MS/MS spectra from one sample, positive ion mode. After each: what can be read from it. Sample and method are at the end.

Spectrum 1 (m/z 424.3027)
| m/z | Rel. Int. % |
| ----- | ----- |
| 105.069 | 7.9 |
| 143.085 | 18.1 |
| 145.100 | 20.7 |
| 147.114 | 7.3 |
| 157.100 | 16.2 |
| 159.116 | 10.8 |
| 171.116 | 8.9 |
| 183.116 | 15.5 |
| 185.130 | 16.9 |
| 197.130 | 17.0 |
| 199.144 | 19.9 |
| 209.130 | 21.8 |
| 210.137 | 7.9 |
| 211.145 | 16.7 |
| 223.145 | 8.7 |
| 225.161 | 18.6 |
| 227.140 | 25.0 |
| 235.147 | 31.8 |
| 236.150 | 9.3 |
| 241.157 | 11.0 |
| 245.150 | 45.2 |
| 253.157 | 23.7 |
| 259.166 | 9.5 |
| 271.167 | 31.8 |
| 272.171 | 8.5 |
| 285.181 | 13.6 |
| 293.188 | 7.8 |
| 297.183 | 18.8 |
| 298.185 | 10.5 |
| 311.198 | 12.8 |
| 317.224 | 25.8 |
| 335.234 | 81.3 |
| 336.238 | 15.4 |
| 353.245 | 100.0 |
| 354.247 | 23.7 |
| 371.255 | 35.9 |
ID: [M+NH4]+ of C24H38O5; best candidate, uncertain: 7-Ketodeoxycholic acid, CC(CCC(=O)O)C1CCC2C3C(=O)CC4CC(O)CCC4(C)C3CC(O)C12C. Class: Steroids and steroid derivatives. RT = 307 s.
Peak formulas, by exact mass: 105.069: C8H9+ | 143.085: C11H11+ | 145.100: C11H13+ | 147.114: C11H15+ | 157.100: C12H13+ | 159.116: C12H15+ | 171.116: C13H15+ | 183.116: C14H15+ | 185.130: C14H17+ | 197.130: C15H17+ | 209.130: C16H17+ | 211.145: C16H19+ | 223.145: C17H19+ | 225.161: C17H21+ (C7H21NO5 lost) | 227.140: C16H19O+ (C8H23NO4 lost) | 293.188: C21H25O+ (C3H17NO4 lost) | 311.198: C21H27O2+ (C3H15NO3 lost) | 335.234: C24H31O+ (H11NO4 lost) | 353.245: C24H33O2+ (H9NO3 lost) | 371.255: C24H35O3+ (2 H2O + NH3 lost)
Possible structures for C24H38O5 [M+NH4]+ (probability): 7-Ketodeoxycholic acid, CC(CCC(=O)O)C1CCC2C3C(=O)CC4CC(O)CCC4(C)C3CC(O)C12C (0.65) | none of these (0.35)

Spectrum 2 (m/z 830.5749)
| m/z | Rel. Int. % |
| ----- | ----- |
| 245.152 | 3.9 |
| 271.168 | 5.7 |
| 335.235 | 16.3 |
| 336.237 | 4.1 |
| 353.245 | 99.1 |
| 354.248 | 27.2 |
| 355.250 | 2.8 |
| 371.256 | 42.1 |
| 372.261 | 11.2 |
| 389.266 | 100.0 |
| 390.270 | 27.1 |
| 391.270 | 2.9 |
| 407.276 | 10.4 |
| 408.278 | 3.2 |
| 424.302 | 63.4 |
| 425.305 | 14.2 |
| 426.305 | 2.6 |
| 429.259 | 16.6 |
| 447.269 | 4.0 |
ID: [2M+NH4]+ of C24H38O5; best candidate, uncertain: 3-alpha-7-beta-12-keto, CC(CCC(=O)O)C1CCC2C3C(O)CC4CC(O)CCC4(C)C3CC(=O)C12C. Class: Steroids and steroid derivatives. This ion alone may not settle the call. RT = 307 s.
Peak formulas, by exact mass: 271.168: C18H23O2+ | 335.235: C24H31O+ | 353.245: C24H33O2+ | 371.256: C24H35O3+ | 389.266: C24H37O4+ | 407.276: C24H39O5+ | 424.302: C24H42NO5+ | 429.259: C26H37O5+

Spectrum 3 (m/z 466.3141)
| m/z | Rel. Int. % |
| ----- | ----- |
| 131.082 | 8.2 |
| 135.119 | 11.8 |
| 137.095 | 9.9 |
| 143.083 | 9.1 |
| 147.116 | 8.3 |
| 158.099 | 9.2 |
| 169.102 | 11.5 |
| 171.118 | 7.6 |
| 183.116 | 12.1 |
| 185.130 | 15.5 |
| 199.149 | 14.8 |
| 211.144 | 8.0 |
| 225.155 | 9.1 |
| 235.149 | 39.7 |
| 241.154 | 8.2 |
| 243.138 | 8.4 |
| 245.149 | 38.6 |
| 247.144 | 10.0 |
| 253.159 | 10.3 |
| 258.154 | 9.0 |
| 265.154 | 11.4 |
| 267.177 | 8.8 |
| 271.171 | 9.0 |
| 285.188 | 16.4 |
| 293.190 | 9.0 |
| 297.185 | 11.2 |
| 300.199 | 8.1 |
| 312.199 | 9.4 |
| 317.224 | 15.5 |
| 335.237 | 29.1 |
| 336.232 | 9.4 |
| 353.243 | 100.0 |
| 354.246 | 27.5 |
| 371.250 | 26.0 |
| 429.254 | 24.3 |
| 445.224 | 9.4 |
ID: Ion C26H44NO6+, likely [M+NH4]+ of C26H40O6; structure open. RT = 310 s.
Peak formulas, by exact mass: 137.095: C9H13O+ | 143.083: C11H11+ | 147.116: C11H15+ | 183.116: C14H15+ | 185.130: C14H17+ | 211.144: C16H19+ | 241.154: C17H21O+ | 243.138: C16H19O2+ | 245.149: C16H21O2+ | 247.144: C19H19+ | 253.159: C18H21O+ | 267.177: C12H27O6+ (C14H17N lost) | 293.190: C14H29O6+ (C12H15N lost) | 317.224: C24H29+ (C2H15NO6 lost) | 353.243: C24H33O2+ (C2H11NO4 lost)
Possible structures for C26H40O6 [M+NH4]+ (probability): CC(=O)OC1CC2CC(O)CCC2(C)C2CC(=O)C3(C)C(C(C)CCC(=O)O)CCC3C12 (0.23) | none of these (0.77)

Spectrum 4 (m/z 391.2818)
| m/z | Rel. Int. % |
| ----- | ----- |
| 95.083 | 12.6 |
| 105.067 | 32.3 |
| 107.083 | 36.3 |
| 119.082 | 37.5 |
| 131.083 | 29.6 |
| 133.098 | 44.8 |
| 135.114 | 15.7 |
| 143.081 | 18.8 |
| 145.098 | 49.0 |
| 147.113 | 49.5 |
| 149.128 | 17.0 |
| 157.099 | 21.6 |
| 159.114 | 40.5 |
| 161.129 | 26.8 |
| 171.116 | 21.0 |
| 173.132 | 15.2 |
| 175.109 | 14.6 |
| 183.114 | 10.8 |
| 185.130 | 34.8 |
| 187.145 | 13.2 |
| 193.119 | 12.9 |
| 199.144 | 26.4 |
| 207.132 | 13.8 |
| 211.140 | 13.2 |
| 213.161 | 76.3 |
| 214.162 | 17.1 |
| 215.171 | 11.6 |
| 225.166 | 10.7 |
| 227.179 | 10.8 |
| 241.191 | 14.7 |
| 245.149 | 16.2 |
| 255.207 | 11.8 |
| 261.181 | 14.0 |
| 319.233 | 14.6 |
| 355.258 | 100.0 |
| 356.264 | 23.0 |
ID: Likely cholic acid, CC(CCC(=O)O)C1CCC2C3C(O)CC4CC(O)CCC4(C)C3CC(O)C12C or a close isomer (C24H40O5, [M+H-H2O]+). This scan alone may not settle the call. RT = 325 s.
Peak formulas, by exact mass: 95.083: C7H11+ | 105.067: C8H9+ | 131.083: C10H11+ | 157.099: C12H13+ | 171.116: C13H15+ | 173.132: C13H17+ | 175.109: C12H15O+ | 183.114: C14H15+ | 185.130: C14H17+ | 187.145: C14H19+ | 193.119: C12H17O2+ (C12H22O2 lost) | 213.161: C16H21+ (C8H18O4 lost) | 227.179: C17H23+ (C7H16O4 lost) | 241.191: C18H25+ (C6H14O4 lost) | 245.149: C16H21O2+ (C8H18O2 lost) | 255.207: C19H27+ (C5H12O4 lost) | 261.181: C17H25O2+ (C7H14O2 lost) | 355.258: C24H35O2+ (2 H2O lost)
Possible structures (probability): cholic acid, CC(CCC(=O)O)C1CCC2C3C(O)CC4CC(O)CCC4(C)C3CC(O)C12C as [M+H-H2O]+ (0.42) | 3beta-Hydroxy-11-oxo-5beta-cholan-24-oic Acid, CC(CCC(=O)O)C1CCC2C3CCC4CC(O)CCC4(C)C3C(=O)CC12C as [M+H]+ (0.05) | 3alpha,12beta-Dihydroxy-5beta-chol-9(11)-en-24-oic Acid, CC(CCC(=O)O)C1CCC2C3CCC4CC(O)CCC4(C)C3=CC(O)C12C as [M+H]+ (0.04) | none of these (0.49)

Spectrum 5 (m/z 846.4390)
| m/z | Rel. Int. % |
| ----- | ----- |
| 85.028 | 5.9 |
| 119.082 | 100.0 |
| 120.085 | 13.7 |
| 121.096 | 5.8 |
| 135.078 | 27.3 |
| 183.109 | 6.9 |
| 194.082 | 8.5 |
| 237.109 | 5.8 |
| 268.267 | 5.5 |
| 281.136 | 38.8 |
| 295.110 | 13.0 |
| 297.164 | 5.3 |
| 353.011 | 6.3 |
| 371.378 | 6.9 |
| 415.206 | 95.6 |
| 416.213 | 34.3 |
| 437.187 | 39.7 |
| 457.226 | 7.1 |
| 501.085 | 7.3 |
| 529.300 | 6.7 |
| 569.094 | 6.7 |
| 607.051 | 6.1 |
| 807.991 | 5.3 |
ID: Ion formula probably C48H64NO12+. This ion alone may not settle the call. RT = 365 s.
Peak formulas, by exact mass: 85.028: C4H5O2+ | 135.078: C9H11O+ | 237.109: C13H17O4+ | 281.136: C15H21O5+ | 295.110: C22H15O+ | 297.164: C23H21+ | 353.011: C14H9O11+ | 416.213: C16H34NO11+ | 437.187: C33H25O+ | 457.226: C19H37O12+ | 529.300: C27H45O10+

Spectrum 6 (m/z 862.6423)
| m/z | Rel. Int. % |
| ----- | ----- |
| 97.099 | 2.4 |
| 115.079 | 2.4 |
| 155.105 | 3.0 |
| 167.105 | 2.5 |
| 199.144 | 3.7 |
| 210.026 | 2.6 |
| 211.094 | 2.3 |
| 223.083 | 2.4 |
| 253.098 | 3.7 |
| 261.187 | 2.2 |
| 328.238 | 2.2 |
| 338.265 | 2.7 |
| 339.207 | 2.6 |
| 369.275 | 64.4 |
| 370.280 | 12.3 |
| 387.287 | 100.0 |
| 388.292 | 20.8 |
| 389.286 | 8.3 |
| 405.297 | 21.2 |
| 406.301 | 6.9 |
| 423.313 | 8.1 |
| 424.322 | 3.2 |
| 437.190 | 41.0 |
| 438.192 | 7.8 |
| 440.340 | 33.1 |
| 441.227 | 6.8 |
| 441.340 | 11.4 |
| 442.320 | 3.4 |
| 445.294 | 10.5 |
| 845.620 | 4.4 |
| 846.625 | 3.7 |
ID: Ion formula probably C50H88NO10+. This ion alone may not settle the call. RT = 370 s.
Peak formulas, by exact mass: 369.275: C25H37O2+ | 387.287: C25H39O3+ | 389.286: C21H41O6+ | 405.297: C25H41O4+

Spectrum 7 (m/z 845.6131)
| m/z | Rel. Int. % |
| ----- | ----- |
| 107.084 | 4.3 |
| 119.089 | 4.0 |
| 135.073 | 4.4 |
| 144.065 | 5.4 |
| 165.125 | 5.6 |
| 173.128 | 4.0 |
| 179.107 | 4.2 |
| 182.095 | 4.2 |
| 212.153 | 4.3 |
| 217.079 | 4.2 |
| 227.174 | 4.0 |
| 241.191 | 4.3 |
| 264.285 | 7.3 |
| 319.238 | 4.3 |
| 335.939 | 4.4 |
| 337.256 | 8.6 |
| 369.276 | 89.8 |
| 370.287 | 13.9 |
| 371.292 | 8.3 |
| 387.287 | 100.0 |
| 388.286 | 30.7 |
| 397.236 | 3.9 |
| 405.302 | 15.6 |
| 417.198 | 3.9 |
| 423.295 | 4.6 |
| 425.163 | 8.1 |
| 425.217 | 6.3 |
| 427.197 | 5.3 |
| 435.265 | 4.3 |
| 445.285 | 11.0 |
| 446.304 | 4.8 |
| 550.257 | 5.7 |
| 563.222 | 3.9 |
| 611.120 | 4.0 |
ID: Ion formula probably C50H85O10+. RT = 371 s.
Peak formulas, by exact mass: 107.084: C8H11+ | 165.125: C11H17O+ | 179.107: C11H15O2+ | 241.191: C18H25+ | 319.238: C24H31+ | 337.256: C17H37O6+ | 369.276: C25H37O2+ | 371.292: C25H39O2+ | 387.287: C25H39O3+ | 423.295: C21H43O8+ | 425.217: C22H33O8+ | 435.265: C32H35O+ | 445.285: C34H37+

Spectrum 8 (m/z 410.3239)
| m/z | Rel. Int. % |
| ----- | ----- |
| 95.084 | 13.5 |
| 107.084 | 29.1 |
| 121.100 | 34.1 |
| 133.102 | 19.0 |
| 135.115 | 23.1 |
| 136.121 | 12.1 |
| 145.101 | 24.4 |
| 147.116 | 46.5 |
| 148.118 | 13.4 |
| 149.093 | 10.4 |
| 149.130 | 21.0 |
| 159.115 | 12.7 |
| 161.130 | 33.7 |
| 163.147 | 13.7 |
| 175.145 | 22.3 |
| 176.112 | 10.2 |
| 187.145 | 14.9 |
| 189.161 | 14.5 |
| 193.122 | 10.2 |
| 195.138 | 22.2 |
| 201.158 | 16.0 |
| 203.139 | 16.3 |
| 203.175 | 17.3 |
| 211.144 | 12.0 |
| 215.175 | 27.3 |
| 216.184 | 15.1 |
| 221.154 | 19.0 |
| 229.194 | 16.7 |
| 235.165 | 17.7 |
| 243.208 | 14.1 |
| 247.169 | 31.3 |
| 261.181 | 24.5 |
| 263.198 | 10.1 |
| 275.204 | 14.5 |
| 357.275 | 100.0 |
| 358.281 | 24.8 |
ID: Likely Deoxycholic acid, CC(CCC(=O)O)C1CCC2C3CCC4CC(O)CCC4(C)C3CC(O)C12C or a close isomer (C24H40O4, [M+NH4]+). RT = 373 s.
Peak formulas, by exact mass: 95.084: C7H11+ | 107.084: C8H11+ | 121.100: C9H13+ | 133.102: C10H13+ | 135.115: C10H15+ | 145.101: C11H13+ | 147.116: C11H15+ | 149.130: C11H17+ | 159.115: C12H15+ | 161.130: C12H17+ | 163.147: C12H19+ | 187.145: C14H19+ | 189.161: C14H21+ | 193.122: C12H17O2+ | 195.138: C12H19O2+ | 203.139: C14H19O+ | 215.175: C16H23+ (C8H21NO4 lost) | 235.165: C15H23O2+ (C9H21NO2 lost) | 263.198: C17H27O2+ (C7H17NO2 lost) | 357.275: C24H37O2+ (2 H2O + NH3 lost)
Possible structures for C24H40O4 [M+NH4]+ (probability): Deoxycholic acid, CC(CCC(=O)O)C1CCC2C3CCC4CC(O)CCC4(C)C3CC(O)C12C (0.39) | Hyodeoxycholic acid, CC(CCC(=O)O)C1CCC2C3CC(O)C4CC(O)CCC4(C)C3CCC12C (0.08) | ChenoDeoxyCholic acid, CC(CCC(=O)O)C1CCC2C3C(O)CC4CC(O)CCC4(C)C3CCC12C (0.08) | CC(CCC(=O)O)C1CCC2C3CCC4CC(O)CCC4(C)C3C(O)CC12C (0.04) | 11beta,12beta-Dihydroxy-5beta-cholan-24-oic Acid, CC(CCC(=O)O)C1CCC2C3CCC4CCCCC4(C)C3C(O)C(O)C12C (0.04) | none of these (0.37)

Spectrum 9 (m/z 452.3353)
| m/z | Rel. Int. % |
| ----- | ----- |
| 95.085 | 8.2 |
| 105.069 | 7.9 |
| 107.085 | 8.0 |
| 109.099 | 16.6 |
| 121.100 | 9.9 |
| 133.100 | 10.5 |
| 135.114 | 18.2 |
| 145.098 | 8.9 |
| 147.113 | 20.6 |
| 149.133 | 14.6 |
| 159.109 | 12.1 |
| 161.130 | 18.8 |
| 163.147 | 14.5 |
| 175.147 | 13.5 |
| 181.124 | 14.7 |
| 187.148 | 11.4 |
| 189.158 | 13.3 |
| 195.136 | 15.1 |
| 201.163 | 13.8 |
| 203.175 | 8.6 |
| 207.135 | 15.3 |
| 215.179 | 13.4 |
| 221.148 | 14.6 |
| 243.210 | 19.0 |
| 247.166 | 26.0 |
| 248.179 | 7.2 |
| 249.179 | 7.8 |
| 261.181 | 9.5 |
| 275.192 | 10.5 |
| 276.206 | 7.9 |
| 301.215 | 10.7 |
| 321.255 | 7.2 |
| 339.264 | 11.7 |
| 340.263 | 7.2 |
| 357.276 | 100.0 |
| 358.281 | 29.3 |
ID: [M+NH4]+ of C26H42O5; a weak lead is CC(=O)OC1CC2C(CCC3CC(O)CCC32C)C2CCC(C(C)CCC(=O)O)C12C or something close to it. RT = 376 s.
Peak formulas, by exact mass: 95.085: C7H11+ | 105.069: C8H9+ | 107.085: C8H11+ | 121.100: C9H13+ | 133.100: C10H13+ | 161.130: C12H17+ | 163.147: C12H19+ | 175.147: C13H19+ | 187.148: C14H19+ | 195.136: C12H19O2+ | 201.163: C15H21+ | 207.135: C13H19O2+ | 215.179: C16H23+ | 243.210: C18H27+ | 247.166: C16H23O2+ | 261.181: C17H25O2+ (C9H21NO3 lost) | 321.255: C24H33+ (C2H13NO5 lost) | 339.264: C24H35O+ (C2H11NO4 lost) | 340.263: C23H34NO+ (C3H12O4 lost) | 357.276: C24H37O2+ (C2H9NO3 lost)
Possible structures for C26H42O5 [M+NH4]+ (probability): CC(=O)OC1CCC2(C)C(CCC3C2CC(O)C2(C)C(C(C)CCC(=O)O)CCC32)C1 (0.21) | CC(=O)OC1CC2C(CCC3CC(O)CCC32C)C2CCC(C(C)CCC(=O)O)C12C (0.13) | CC(=O)OC1CC2CC(O)CCC2(C)C2CCC3(C)C(C(C)CCC(=O)O)CCC3C12 (0.12) | CC(=O)OC1CCC2(C)C(C1)CC(O)C1C2CCC2(C)C(C(C)CCC(=O)O)CCC12 (0.07) | CC(=O)OC1CCC2(C)C3CCC4(C)C(C(C)CCC(=O)O)CCC4C3CCC2(O)C1 (0.06) | none of these (0.41)

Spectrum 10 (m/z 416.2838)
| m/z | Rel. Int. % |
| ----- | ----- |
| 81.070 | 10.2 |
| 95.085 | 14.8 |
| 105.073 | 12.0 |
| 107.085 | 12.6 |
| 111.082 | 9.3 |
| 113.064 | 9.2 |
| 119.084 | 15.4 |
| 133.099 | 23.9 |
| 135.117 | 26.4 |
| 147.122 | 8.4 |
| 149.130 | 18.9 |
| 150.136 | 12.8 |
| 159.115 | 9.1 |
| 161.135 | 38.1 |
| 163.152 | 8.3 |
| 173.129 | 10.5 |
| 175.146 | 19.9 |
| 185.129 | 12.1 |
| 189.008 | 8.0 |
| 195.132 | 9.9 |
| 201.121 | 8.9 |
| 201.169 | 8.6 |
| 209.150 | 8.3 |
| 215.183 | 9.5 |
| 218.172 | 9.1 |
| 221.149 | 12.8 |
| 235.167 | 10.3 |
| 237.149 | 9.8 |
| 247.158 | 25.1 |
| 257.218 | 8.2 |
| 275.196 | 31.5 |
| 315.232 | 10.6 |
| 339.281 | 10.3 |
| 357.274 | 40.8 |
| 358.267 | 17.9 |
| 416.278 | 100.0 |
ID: Fragments with one fitting formula: 163.152 C6H19N4O+, 147.122 C5H15N4O+, 135.117 C10H15+, 107.085 C8H11+, 95.085 C7H11+, 81.070 C6H9+. RT = 376 s

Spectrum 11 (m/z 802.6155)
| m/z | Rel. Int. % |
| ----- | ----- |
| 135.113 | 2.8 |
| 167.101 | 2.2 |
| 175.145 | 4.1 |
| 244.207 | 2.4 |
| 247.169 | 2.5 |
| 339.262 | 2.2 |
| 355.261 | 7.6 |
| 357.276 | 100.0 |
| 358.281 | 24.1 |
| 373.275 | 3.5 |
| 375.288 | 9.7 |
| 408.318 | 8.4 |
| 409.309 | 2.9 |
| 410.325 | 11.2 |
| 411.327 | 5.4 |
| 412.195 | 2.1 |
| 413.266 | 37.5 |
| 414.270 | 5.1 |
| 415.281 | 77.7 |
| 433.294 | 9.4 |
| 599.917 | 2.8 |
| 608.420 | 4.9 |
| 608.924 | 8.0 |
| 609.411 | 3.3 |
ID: Ion formula probably C48H84NO8+. This ion alone may not settle the call. RT = 379 s.
Peak formulas, by exact mass: 175.145: C13H19+ | 355.261: C24H35O2+ | 357.276: C24H37O2+ | 375.288: C24H39O3+ | 410.325: C24H44NO4+ | 413.266: C26H37O4+ | 415.281: C26H39O4+

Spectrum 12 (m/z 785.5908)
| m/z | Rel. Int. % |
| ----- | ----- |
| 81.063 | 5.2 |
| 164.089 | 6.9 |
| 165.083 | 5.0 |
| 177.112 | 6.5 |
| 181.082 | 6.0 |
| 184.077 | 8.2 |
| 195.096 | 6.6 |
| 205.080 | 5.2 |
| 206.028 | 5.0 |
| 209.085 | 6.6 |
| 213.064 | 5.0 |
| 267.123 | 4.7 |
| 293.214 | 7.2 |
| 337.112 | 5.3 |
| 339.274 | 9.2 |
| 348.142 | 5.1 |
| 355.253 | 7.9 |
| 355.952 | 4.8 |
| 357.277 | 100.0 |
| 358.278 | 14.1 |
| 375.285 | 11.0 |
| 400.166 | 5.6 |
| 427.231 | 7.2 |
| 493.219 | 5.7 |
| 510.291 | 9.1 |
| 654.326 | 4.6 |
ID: Ion formula probably C48H81O8+. RT = 384 s.
Peak formulas, by exact mass: 181.082: C10H13O3+ | 267.123: C14H19O5+ | 357.277: C24H37O2+ | 375.285: C24H39O3+ | 427.231: C22H35O8+

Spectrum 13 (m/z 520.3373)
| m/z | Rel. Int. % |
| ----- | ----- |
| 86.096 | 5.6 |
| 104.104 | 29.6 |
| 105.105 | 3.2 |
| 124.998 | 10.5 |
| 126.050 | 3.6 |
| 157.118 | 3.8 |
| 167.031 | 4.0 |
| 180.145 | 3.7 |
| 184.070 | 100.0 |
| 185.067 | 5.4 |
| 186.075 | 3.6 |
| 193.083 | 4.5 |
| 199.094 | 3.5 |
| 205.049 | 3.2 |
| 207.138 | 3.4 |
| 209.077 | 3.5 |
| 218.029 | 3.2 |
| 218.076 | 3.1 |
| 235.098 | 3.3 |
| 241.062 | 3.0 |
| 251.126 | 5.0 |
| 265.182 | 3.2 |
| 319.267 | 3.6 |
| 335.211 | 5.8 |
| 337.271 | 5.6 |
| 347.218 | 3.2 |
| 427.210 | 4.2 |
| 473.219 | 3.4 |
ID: Ion C26H51NO7P+, likely [M+H]+ of C26H50NO7P; structure open. Class: Glycerophospholipids. RT = 389 s.
Peak formulas, by exact mass: 86.096: C5H12N+ | 124.998: C2H6O4P+ | 184.070: C5H15NO4P+ | 193.083: C11H13O3+ | 251.126: C14H19O4+ | 337.271: C21H37O3+ (C5H14NO4P lost)

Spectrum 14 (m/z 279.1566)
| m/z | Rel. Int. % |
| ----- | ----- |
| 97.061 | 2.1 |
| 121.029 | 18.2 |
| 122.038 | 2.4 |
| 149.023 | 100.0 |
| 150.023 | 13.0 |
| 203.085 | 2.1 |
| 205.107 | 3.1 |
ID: Ion C16H23O4+, likely [M+H]+ of C16H22O4; structure open. This scan alone may not settle the call. RT = 439 s.
Peak formulas, by exact mass: 149.023: C8H5O3+ (C8H18O lost)
Possible structures for C16H22O4 [M+H]+ (probability): Dibutyl phthalate, CCCCOC(=O)c1ccccc1C(=O)OCCCC (0.10) | none of these (0.90)

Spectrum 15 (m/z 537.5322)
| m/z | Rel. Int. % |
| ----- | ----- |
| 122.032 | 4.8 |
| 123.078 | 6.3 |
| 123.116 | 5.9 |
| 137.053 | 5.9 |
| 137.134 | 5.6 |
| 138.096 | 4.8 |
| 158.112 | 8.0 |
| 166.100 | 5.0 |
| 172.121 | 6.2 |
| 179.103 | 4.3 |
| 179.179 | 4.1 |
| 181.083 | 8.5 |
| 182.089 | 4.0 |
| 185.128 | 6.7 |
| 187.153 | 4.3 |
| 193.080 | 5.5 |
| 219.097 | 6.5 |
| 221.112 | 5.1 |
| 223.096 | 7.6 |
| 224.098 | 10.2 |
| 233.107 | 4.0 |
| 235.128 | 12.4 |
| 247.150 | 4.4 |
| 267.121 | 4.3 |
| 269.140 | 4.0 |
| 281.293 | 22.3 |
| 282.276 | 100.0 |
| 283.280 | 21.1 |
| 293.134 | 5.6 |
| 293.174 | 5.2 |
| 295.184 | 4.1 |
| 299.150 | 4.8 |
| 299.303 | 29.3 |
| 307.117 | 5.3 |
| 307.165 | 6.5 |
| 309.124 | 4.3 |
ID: Ion formula probably C34H69N2O2+. RT = 625 s.
Peak formulas, by exact mass: 123.078: C8H11O+ | 123.116: C9H15+ | 179.179: C13H23+ | 185.128: C9H17N2O2+ | 281.293: C18H37N2+ | 282.276: C18H36NO+ | 299.303: C18H39N2O+
Possible structures for C34H68N2O2 [M+H]+ (probability): N-[2-(hexadecanoylamino)ethyl]hexadecanamide, CCCCCCCCCCCCCCCC(=O)NCCNC(=O)CCCCCCCCCCCCCCC (0.35) | none of these (0.65)

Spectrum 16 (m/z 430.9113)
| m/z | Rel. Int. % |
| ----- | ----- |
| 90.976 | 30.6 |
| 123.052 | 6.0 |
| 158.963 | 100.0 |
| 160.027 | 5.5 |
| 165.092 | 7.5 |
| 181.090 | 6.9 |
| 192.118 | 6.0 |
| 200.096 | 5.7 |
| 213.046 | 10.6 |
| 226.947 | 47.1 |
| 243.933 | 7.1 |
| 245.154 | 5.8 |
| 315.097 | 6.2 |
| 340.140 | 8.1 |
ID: Likely inorganic or metal-containing ion. RT = 793 s

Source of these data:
Organism: Mus musculus
MS platform: maXis
Study design: Fecal cultures were incubated with microbially conjugated bile acids (amino acid conjugates of Gly, Ile, Leu, Phe, Tyr) at three concentrations. Blanks, extraction blanks, no-sample wells and unexposed fecal samples serve as controls.
Preparation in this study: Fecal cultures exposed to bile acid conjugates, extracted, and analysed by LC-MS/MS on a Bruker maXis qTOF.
Treatment: Ile-conjugated bile acid
Material: fecal culture
Method: LC-MS maXis
Dose: 25 uM
Dataset: Fecul Cultures with Microbially Conjugated Bile Acids
Tags: Bile acid
Repository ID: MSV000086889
